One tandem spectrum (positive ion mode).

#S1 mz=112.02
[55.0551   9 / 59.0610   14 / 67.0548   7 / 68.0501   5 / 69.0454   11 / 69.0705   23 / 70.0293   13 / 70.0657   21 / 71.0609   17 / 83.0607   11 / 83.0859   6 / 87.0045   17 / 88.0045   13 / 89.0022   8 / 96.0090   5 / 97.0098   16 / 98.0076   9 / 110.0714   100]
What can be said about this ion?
No annotation. RT = 975 s

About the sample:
Organism or sample type: Nostoc punctiforme
Acquired on: Q Exactive
Preparation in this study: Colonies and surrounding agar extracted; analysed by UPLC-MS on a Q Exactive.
Sample: genotype: wild type; strain: ATCC 29133 (PCC 73102); extract: colony and surrounding agar; medium: BG11 agar (with nitrogen)
Study: Nostoc punctiforme ATCC 29133
